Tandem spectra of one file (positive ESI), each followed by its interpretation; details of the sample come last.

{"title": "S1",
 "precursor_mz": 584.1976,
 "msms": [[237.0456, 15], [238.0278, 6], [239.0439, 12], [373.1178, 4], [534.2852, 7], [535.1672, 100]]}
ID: Tentative composition C26H34NO14+. This scan alone may not settle the call. Estimated probability 0.75. RT 48.2 min.
Peaks: 535.1672: C25H29NO12+•

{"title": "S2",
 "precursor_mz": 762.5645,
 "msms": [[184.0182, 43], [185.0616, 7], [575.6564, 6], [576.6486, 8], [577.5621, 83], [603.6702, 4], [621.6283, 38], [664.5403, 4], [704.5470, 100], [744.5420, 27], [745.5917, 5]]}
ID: Tentative composition C41H81NO9P+. Much of the strong signal is not assigned to this ion. RT 48.4 min.

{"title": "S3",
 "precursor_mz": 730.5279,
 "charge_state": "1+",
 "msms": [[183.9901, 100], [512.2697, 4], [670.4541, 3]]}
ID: Formula candidates: C40H76NO8S+ (score 0.09, explains 50%). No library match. RT 48.6 min.

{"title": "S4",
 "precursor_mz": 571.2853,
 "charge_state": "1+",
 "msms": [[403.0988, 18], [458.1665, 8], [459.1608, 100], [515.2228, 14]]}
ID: Losses from the precursor: C4H8 to 515.2228. Formula candidates: C27H43N2O11+ (score 0.24, explains 90%). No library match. RT 48.8 min.

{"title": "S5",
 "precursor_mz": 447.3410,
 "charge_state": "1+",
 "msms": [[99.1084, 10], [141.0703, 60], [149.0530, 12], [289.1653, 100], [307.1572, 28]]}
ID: Fragments with one fitting formula: 141.0703 C11H9+. Formula candidates: C23H47N2O6+ (score 0.09, explains 57%). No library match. RT 49.0 min.

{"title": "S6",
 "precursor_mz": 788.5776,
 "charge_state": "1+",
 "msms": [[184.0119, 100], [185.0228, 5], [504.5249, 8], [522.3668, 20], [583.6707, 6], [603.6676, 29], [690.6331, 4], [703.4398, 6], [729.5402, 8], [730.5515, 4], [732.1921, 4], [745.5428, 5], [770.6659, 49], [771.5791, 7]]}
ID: Tentative composition C43H83NO9P+. This scan alone may not settle the call. RT 49.4 min.

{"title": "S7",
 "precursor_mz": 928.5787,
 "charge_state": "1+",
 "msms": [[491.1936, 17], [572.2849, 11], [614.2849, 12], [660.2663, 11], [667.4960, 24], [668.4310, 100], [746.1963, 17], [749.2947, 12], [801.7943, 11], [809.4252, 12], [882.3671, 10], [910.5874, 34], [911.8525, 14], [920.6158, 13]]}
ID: Tentative composition C52H82NO13+. This scan alone may not settle the call. Estimated probability 0.73. RT 49.6 min.
Peaks: 572.2849: C31H42NO9+; 660.2663: C33H42NO13+

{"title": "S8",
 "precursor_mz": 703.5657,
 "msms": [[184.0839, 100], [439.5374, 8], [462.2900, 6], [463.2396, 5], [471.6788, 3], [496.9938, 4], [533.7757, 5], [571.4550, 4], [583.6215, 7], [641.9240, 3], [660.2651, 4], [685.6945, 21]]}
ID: Tentative composition C39H78N2O6P+. The selected precursor is its M+2 isotope peak. Estimated probability 0.52. RT 49.7 min.

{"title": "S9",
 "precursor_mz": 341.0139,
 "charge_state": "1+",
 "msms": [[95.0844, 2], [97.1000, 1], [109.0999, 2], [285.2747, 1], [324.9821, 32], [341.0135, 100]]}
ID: Formula candidates: C13H9O11+ (score 0.40, explains 40%). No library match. RT 50.6 min.

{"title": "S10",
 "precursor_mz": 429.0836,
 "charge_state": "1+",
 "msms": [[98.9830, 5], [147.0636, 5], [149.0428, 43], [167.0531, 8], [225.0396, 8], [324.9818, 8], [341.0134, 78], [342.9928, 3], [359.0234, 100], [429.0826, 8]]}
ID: Reads as magnesium adduct ion (MgC18H19N3O6S+). Estimated probability 0.51. RT 50.6 min.

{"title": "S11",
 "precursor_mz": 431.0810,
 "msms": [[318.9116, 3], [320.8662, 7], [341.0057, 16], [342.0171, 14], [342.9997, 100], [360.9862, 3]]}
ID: Reads as inorganic or metal-containing ion. This scan alone may not settle the call. Estimated probability 0.76. RT 50.7 min.

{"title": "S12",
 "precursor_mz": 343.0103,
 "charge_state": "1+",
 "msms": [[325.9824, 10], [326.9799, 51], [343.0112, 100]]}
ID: Reads as inorganic or metal-containing ion. Estimated probability 0.80. RT 50.8 min.

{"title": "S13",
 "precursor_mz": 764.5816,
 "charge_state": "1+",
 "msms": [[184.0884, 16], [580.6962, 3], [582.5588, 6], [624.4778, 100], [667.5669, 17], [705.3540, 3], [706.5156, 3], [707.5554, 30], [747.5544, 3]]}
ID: Tentative composition C41H83NO9P+. This scan alone may not settle the call. RT 51.8 min.

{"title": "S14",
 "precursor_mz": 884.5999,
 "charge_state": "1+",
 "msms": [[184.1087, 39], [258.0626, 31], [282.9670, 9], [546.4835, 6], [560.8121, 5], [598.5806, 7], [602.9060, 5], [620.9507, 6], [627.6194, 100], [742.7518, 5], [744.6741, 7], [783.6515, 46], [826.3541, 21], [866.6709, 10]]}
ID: Tentative composition C48H87NO11P+. This scan alone may not settle the call. RT 51.9 min.

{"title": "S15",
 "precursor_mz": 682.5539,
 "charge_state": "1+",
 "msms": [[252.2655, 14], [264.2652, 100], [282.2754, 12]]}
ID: Reads as inorganic or metal-containing ion. This scan alone may not settle the call. Estimated probability 0.78. RT 52.5 min.

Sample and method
Species: Homo sapiens
Instrument: LTQ Orbitrap Velos
Treatment: pandemic H1N1 influenza virus (Cal04)
Method: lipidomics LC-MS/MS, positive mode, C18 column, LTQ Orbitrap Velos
Strain: Calu-3
Extract: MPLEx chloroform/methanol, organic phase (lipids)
Time: 0 h
Material: cultured lung cells, lipid extract
Title: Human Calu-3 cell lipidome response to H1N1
